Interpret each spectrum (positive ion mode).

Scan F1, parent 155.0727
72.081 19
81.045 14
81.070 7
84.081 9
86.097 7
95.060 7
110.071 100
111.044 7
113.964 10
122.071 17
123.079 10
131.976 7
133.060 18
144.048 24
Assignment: Unknown. Eluted at 1.0 min.

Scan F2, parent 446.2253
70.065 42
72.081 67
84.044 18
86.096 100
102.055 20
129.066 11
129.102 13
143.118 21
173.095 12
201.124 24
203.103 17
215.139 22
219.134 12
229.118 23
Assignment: Likely formula C18H31N5O8 ([M+H]+, ion C18H32N5O8+). This scan alone may not settle the call. Confidence 0.80. Eluted at 1.0 min.
Peak formulas, by exact mass: 70.065 = C4H8N+; 72.081 = C4H10N+; 84.044 = C4H6NO+; 86.096 = C5H12N+; 102.055 = C4H8NO2+; 129.066 = C5H9N2O2+; 129.102 = C6H13N2O+; 143.118 = C7H15N2O+; 201.124 = C9H17N2O3+; 203.103 = C8H15N2O4+; 215.139 = C10H19N2O3+; 219.134 = C9H19N2O4+; 229.118 = C10H17N2O4+

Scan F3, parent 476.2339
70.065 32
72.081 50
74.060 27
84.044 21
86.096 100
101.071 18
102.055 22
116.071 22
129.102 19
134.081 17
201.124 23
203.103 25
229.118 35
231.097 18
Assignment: Tentative composition C19H34N5O9+. Confidence 0.53. Eluted at 1.0 min.
Peak formulas, by exact mass: 70.065 = C4H8N+; 72.081 = C4H10N+; 74.060 = C3H8NO+; 84.044 = C4H6NO+; 86.096 = C5H12N+; 101.071 = C4H9N2O+; 102.055 = C4H8NO2+; 116.071 = C5H10NO2+; 129.102 = C6H13N2O+; 134.081 = C5H12NO3+; 201.124 = C9H17N2O3+; 203.103 = C8H15N2O4+; 229.118 = C10H17N2O4+; 231.097 = C9H15N2O5+

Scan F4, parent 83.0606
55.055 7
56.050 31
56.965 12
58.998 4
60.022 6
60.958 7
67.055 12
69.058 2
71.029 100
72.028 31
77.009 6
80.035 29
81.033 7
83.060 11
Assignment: Tentative composition C4H7N2+. This spectrum alone may not be enough to confirm it. Much of the strong signal is not assigned to this ion. Eluted at 1.0 min.

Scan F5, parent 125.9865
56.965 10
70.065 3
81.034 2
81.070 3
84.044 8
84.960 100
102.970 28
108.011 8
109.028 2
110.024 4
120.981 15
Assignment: Probably not a sample metabolite as such: calcium adduct ion, CaC3H4NO2+. Confidence 0.65. Eluted at 1.0 min.

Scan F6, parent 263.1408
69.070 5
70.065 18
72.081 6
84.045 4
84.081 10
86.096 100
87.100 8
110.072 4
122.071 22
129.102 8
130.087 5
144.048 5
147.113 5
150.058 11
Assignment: Likely Leu-met, CSCCC(NC(=O)C(N)CC(C)C)C(=O)O or a close isomer (C11H22N2O3S, [M+H]+). Likely class: Carboxylic acids and derivatives. Confidence 0.75. Eluted at 1.0 min.
Peak formulas, by exact mass: 69.070 = C5H9+; 70.065 = C4H8N+; 72.081 = C4H10N+; 84.045 = C4H6NO+; 84.081 = C5H10N+; 86.096 = C5H12N+; 129.102 = C6H13N2O+; 130.087 = C6H12NO2+; 144.048 = C6H10NOS+; 147.113 = C6H15N2O2+; 150.058 = C5H12NO2S+
Chance of each structure for C11H22N2O3S [M+H]+: Leu-met, CSCCC(NC(=O)C(N)CC(C)C)C(=O)O, p=0.41; H-Ile-Met-OH, CCC(C)C(N)C(=O)NC(CCSC)C(=O)O, p=0.08; none of these, p=0.51

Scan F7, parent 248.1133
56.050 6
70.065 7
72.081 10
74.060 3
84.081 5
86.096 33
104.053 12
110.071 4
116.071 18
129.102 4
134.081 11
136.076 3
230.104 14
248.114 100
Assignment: Likely formula C11H13N5O2 ([M+H]+, ion C11H14N5O2+). Confidence 0.74. Eluted at 1.0 min.
Peak formulas, by exact mass: 56.050 = C3H6N+; 70.065 = C4H8N+; 72.081 = C4H10N+; 74.060 = C3H8NO+; 84.081 = C5H10N+; 110.071 = C5H8N3+; 116.071 = C5H10NO2+; 136.076 = C8H10NO+; 230.104 = C11H12N5O+; 248.114 = C11H14N5O2+ precursor

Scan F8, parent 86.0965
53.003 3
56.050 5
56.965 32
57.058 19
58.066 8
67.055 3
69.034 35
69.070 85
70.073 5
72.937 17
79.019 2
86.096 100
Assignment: Tentative composition C5H12N+. May be an in-source fragment. Confidence 0.87. Eluted at 1.0 min.
Peak formulas, by exact mass: 56.050 = C3H6N+; 58.066 = C3H8N+; 69.070 = C5H9+; 86.096 = C5H12N+ precursor

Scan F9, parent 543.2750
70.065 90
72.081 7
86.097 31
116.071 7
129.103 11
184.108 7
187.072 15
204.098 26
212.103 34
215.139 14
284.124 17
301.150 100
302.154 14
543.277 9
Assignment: Likely formula C23H38N6O9 ([M+H]+, ion C23H39N6O9+). Confidence 0.90. Eluted at 1.1 min.
Peak formulas, by exact mass: 70.065 = C4H8N+; 72.081 = C4H10N+; 86.097 = C5H12N+; 116.071 = C5H10NO2+; 129.103 = C6H13N2O+; 184.108 = C8H14N3O2+; 204.098 = C7H14N3O4+; 212.103 = C9H14N3O3+; 215.139 = C10H19N2O3+; 284.124 = C12H18N3O5+; 543.277 = C23H39N6O9+ precursor

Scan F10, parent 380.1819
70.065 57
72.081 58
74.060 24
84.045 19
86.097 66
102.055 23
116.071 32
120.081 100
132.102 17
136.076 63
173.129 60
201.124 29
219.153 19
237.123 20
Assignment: Tentatively Val-Phe-Asp, CC(C)C(N)C(=O)NC(Cc1ccccc1)C(=O)NC(CC(=O)O)C(=O)O or a related isomer (C18H25N3O6, [M+H]+). Likely class: Polypeptides. Confidence 0.67. Eluted at 1.1 min.
Peak formulas, by exact mass: 70.065 = C4H8N+; 72.081 = C4H10N+; 74.060 = C3H8NO+; 84.045 = C4H6NO+; 86.097 = C5H12N+; 102.055 = C4H8NO2+; 116.071 = C5H10NO2+; 120.081 = C8H10N+; 132.102 = C6H14NO2+; 136.076 = C8H10NO+; 173.129 = C8H17N2O2+; 201.124 = C9H17N2O3+; 237.123 = C12H17N2O3+
Chance of each structure for C18H25N3O6 [M+H]+: Val-Phe-Asp, CC(C)C(N)C(=O)NC(Cc1ccccc1)C(=O)NC(CC(=O)O)C(=O)O, p=0.67; none of these, p=0.33

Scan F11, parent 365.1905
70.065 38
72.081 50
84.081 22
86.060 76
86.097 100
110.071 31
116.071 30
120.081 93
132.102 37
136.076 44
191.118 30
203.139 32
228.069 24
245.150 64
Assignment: Likely formula C15H28N2O8 ([M+H]+, ion C15H29N2O8+). This scan alone may not settle the call. Confidence 0.89. Eluted at 1.1 min.
Peak formulas, by exact mass: 70.065 = C4H8N+; 72.081 = C4H10N+; 84.081 = C5H10N+; 86.060 = C4H8NO+; 86.097 = C5H12N+; 116.071 = C5H10NO2+; 120.081 = C8H10N+; 132.102 = C6H14NO2+; 136.076 = C8H10NO+; 191.118 = C11H15N2O+; 203.139 = C9H19N2O3+; 245.150 = C11H21N2O4+

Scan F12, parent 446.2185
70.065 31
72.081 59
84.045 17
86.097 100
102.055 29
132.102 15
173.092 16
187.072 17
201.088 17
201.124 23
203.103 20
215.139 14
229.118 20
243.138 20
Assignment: Losses from the precursor: C8H13NO5 to 243.138. By mass alone: 102.055 C4H8NO2+, 86.097 C5H12N+, 84.045 C4H6NO+, 72.081 C4H10N+, 70.065 C4H8N+. Eluted at 1.1 min.

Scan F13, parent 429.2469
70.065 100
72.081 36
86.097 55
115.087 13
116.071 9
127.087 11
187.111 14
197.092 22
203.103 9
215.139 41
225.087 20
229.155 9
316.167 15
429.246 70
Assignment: Tentative composition C18H33N6O6+. This scan alone may not settle the call. Confidence 0.67. Eluted at 1.2 min.
Peak formulas, by exact mass: 70.065 = C4H8N+; 72.081 = C4H10N+; 86.097 = C5H12N+; 115.087 = C5H11N2O+; 116.071 = C5H10NO2+; 127.087 = C6H11N2O+; 187.111 = C13H15O+; 197.092 = C9H13N2O3+; 215.139 = C10H19N2O3+; 229.155 = C11H21N2O3+; 316.167 = C17H22N3O3+; 429.246 = C18H33N6O6+ precursor

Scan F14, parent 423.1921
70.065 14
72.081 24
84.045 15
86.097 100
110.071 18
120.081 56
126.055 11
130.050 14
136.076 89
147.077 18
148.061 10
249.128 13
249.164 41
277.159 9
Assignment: By mass alone: 130.050 C5H8NO3+, 120.081 C8H10N+, 86.097 C5H12N+, 84.045 C4H6NO+, 72.081 C4H10N+, 70.065 C4H8N+. Candidate ion formulas, none certain: C24H27N2O5+ (97% of fragment height). Eluted at 1.2 min.

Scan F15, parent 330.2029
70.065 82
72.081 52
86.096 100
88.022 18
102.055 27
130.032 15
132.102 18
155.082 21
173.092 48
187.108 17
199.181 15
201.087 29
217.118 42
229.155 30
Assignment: Likely formula C15H27N3O5 ([M+H]+, ion C15H28N3O5+). Confidence 0.85. Eluted at 1.2 min.
Peak formulas, by exact mass: 70.065 = C4H8N+; 72.081 = C4H10N+; 86.096 = C5H12N+; 102.055 = C4H8NO2+; 132.102 = C6H14NO2+; 155.082 = C7H11N2O2+; 173.092 = C7H13N2O3+; 187.108 = C8H15N2O3+; 199.181 = C11H23N2O+; 201.087 = C8H13N2O4+; 217.118 = C9H17N2O4+; 229.155 = C11H21N2O3+

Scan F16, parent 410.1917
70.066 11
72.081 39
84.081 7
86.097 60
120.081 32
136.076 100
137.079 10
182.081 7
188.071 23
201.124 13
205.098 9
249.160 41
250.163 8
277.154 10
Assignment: Likely formula C19H27N3O7 ([M+H]+, ion C19H28N3O7+). Likely class: Polypeptides. Confidence 0.96. Eluted at 1.2 min.
Peak formulas, by exact mass: 70.066 = C4H8N+; 72.081 = C4H10N+; 84.081 = C5H10N+; 86.097 = C5H12N+; 120.081 = C8H10N+; 136.076 = C8H10NO+; 182.081 = C9H12NO3+; 188.071 = C11H10NO2+; 201.124 = C9H17N2O3+; 205.098 = C11H13N2O2+; 249.160 = C14H21N2O2+; 277.154 = C15H21N2O3+
Chance of each structure for C19H27N3O7 [M+H]+: Leu-Tyr-Asp, CC(C)CC(N)C(=O)NC(Cc1ccc(O)cc1)C(=O)NC(CC(=O)O)C(=O)O, p=0.25; Ile-Tyr-Asp, CCC(C)C(N)C(=O)NC(Cc1ccc(O)cc1)C(=O)NC(CC(=O)O)C(=O)O, p=0.06; none of these, p=0.69

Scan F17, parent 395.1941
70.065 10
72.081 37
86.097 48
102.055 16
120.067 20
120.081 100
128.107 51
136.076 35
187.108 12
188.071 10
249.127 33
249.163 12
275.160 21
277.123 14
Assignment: By mass alone: 120.081 C8H10N+, 102.055 C4H8NO2+, 86.097 C5H12N+, 72.081 C4H10N+, 70.065 C4H8N+. Eluted at 1.2 min.

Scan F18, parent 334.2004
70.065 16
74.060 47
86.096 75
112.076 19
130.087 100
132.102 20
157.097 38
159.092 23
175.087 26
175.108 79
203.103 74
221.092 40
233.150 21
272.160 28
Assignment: By mass alone: 86.096 C5H12N+, 74.060 C3H8NO+, 70.065 C4H8N+. Eluted at 1.2 min.

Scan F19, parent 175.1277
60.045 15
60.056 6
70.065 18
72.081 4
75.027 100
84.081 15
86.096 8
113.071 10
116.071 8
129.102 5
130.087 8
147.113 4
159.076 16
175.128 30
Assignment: Tentative composition C8H19N2S+. Confidence 0.72. Eluted at 1.2 min.
Peak formulas, by exact mass: 70.065 = C4H8N+; 72.081 = C4H10N+; 75.027 = C3H7S+; 84.081 = C5H10N+; 86.096 = C5H12N+; 175.128 = C8H19N2S+ precursor

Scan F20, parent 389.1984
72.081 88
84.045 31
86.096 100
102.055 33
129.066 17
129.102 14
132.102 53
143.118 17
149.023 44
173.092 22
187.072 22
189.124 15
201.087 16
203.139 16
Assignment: By mass alone: 102.055 C4H8NO2+, 86.096 C5H12N+, 84.045 C4H6NO+, 72.081 C4H10N+. Eluted at 1.2 min.

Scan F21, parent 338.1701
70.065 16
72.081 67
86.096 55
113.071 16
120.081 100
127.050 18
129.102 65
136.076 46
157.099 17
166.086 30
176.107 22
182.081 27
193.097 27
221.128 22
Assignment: Tentatively Val-Gly-Tyr, CC(C)C(N)C(=O)NCC(=O)NC(Cc1ccc(O)cc1)C(=O)O or a related isomer (C16H23N3O5, [M+H]+). Confidence 0.52. Eluted at 1.3 min.
Peak formulas, by exact mass: 70.065 = C4H8N+; 72.081 = C4H10N+; 86.096 = C5H12N+; 113.071 = C5H9N2O+; 120.081 = C8H10N+; 127.050 = C5H7N2O2+; 129.102 = C6H13N2O+; 136.076 = C8H10NO+; 166.086 = C9H12NO2+; 176.107 = C11H14NO+; 182.081 = C9H12NO3+; 193.097 = C10H13N2O2+; 221.128 = C12H17N2O2+
Chance of each structure for C16H23N3O5 [M+H]+: Val-Gly-Tyr, CC(C)C(N)C(=O)NCC(=O)NC(Cc1ccc(O)cc1)C(=O)O, p=0.34; Gly-Val-Tyr, CC(C)C(NC(=O)CN)C(=O)NC(Cc1ccc(O)cc1)C(=O)O, p=0.08; none of these, p=0.58

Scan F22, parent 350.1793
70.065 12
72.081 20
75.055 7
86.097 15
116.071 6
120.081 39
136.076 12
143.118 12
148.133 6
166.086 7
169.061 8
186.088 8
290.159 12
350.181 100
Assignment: Tentative composition C15H28NO8+. This scan alone may not settle the call. Confidence 0.80. Eluted at 1.3 min.
Peak formulas, by exact mass: 70.065 = C4H8N+; 72.081 = C4H10N+; 86.097 = C5H12N+; 116.071 = C5H10NO2+; 120.081 = C8H10N+; 136.076 = C8H10NO+; 148.133 = C7H18NO2+; 166.086 = C9H12NO2+; 290.159 = C13H24NO6+; 350.181 = C15H28NO8+ precursor

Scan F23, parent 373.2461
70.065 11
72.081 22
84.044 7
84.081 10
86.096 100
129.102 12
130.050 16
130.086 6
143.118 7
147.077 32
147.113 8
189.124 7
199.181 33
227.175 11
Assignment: Tentatively Ile-Ile-Gln, CCC(C)C(N)C(=O)NC(C(=O)NC(CCC(N)=O)C(=O)O)C(C)CC or a related isomer (C17H32N4O5, [M+H]+). Likely class: Polypeptides. Confidence 0.52. Eluted at 1.3 min.
Peak formulas, by exact mass: 70.065 = C4H8N+; 72.081 = C4H10N+; 84.044 = C4H6NO+; 84.081 = C5H10N+; 86.096 = C5H12N+; 129.102 = C6H13N2O+; 130.050 = C5H8NO3+; 130.086 = C6H12NO2+; 143.118 = C7H15N2O+; 147.077 = C5H11N2O3+; 147.113 = C6H15N2O2+; 189.124 = C8H17N2O3+; 199.181 = C11H23N2O+; 227.175 = C12H23N2O2+
Chance of each structure for C17H32N4O5 [M+H]+: Ile-Ile-Gln, CCC(C)C(N)C(=O)NC(C(=O)NC(CCC(N)=O)C(=O)O)C(C)CC, p=0.12; Ile-Leu-Gln, CCC(C)C(N)C(=O)NC(CC(C)C)C(=O)NC(CCC(N)=O)C(=O)O, p=0.04; Leu-Leu-Gln, CC(C)CC(N)C(=O)NC(CC(C)C)C(=O)NC(CCC(N)=O)C(=O)O, p=0.03; none of these, p=0.81

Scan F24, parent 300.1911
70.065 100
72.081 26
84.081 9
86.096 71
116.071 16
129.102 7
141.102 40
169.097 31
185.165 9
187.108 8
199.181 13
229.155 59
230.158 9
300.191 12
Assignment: Tentatively Ala-Pro-Ile, CCC(C)C(NC(=O)C1CCCN1C(=O)C(C)N)C(=O)O or a related isomer (C14H25N3O4, [M+H]+). Likely class: Carboxylic acids and derivatives. Confidence 0.51. Eluted at 1.3 min.
Peak formulas, by exact mass: 70.065 = C4H8N+; 72.081 = C4H10N+; 84.081 = C5H10N+; 86.096 = C5H12N+; 116.071 = C5H10NO2+; 129.102 = C6H13N2O+; 141.102 = C7H13N2O+; 169.097 = C8H13N2O2+; 185.165 = C10H21N2O+; 187.108 = C8H15N2O3+; 199.181 = C11H23N2O+; 229.155 = C11H21N2O3+; 300.191 = C14H26N3O4+ precursor
Chance of each structure for C14H25N3O4 [M+H]+: Ala-Pro-Ile, CCC(C)C(NC(=O)C1CCCN1C(=O)C(C)N)C(=O)O, p=0.11; Ala-Pro-Leu, CC(C)CC(NC(=O)C1CCCN1C(=O)C(C)N)C(=O)O, p=0.05; none of these, p=0.84

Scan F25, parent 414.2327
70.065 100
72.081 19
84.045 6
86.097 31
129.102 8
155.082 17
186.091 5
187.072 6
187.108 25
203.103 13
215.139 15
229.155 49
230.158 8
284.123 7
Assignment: Tentative composition C18H32N5O6+. This scan alone may not settle the call. Confidence 0.68. Eluted at 1.3 min.
Peak formulas, by exact mass: 70.065 = C4H8N+; 72.081 = C4H10N+; 84.045 = C4H6NO+; 86.097 = C5H12N+; 129.102 = C6H13N2O+; 155.082 = C7H11N2O2+; 186.091 = C12H12NO+; 187.072 = C7H11N2O4+; 187.108 = C8H15N2O3+; 203.103 = C8H15N2O4+; 215.139 = C10H19N2O3+; 229.155 = C11H21N2O3+; 284.123 = C12H18N3O5+

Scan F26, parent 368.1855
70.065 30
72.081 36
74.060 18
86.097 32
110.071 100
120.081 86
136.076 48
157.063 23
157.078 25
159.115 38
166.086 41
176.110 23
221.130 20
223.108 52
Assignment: By mass alone: 120.081 C8H10N+, 86.097 C5H12N+, 74.060 C3H8NO+, 72.081 C4H10N+, 70.065 C4H8N+. Eluted at 1.3 min.

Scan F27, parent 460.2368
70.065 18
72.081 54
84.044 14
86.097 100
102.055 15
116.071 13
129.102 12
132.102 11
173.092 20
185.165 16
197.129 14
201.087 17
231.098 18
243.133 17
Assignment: Likely formula C19H33N5O8 ([M+H]+, ion C19H34N5O8+). Confidence 0.86. Eluted at 1.3 min.
Peak formulas, by exact mass: 70.065 = C4H8N+; 72.081 = C4H10N+; 84.044 = C4H6NO+; 86.097 = C5H12N+; 102.055 = C4H8NO2+; 116.071 = C5H10NO2+; 129.102 = C6H13N2O+; 132.102 = C6H14NO2+; 173.092 = C7H13N2O3+; 185.165 = C10H21N2O+; 197.129 = C10H17N2O2+; 201.087 = C8H13N2O4+; 231.098 = C9H15N2O5+; 243.133 = C11H19N2O4+

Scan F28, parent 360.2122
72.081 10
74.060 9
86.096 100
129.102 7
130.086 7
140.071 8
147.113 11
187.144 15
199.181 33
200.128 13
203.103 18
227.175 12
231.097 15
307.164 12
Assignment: Tentatively Leu-Asp-Ile, CCC(C)C(NC(=O)C(CC(=O)O)NC(=O)C(N)CC(C)C)C(=O)O or a related isomer (C16H29N3O6, [M+H]+). Confidence 0.51. Eluted at 1.3 min.
Peak formulas, by exact mass: 72.081 = C4H10N+; 74.060 = C3H8NO+; 86.096 = C5H12N+; 129.102 = C6H13N2O+; 130.086 = C6H12NO2+; 140.071 = C7H10NO2+; 147.113 = C6H15N2O2+; 187.144 = C9H19N2O2+; 199.181 = C11H23N2O+; 200.128 = C10H18NO3+; 203.103 = C8H15N2O4+; 227.175 = C12H23N2O2+; 231.097 = C9H15N2O5+; 307.164 = C16H23N2O4+

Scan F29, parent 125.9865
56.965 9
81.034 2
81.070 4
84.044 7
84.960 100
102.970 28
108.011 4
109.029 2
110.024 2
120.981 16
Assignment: Probably not a sample metabolite as such: calcium adduct ion, CaC3H4NO2+. Confidence 0.65. Eluted at 1.4 min.

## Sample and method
Source: Mus musculus
Acquired on: Q-Exactive
Preparation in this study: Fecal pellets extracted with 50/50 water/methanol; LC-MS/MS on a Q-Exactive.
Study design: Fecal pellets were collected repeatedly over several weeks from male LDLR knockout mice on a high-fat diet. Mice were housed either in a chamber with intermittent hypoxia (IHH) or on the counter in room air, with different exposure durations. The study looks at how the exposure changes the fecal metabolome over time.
Latitude and longitude as deposited: 32.84 N, 117.26 W
Time: collection 4
Extract: 50/50 water/methanol
Material: feces
Dose: 8 weeks
Setting: On counter
Genotype: LDLR knockout
Cage: 3
Medium: high-fat diet
Treatment: room air control
Project: Mouse Fecal Metabolites
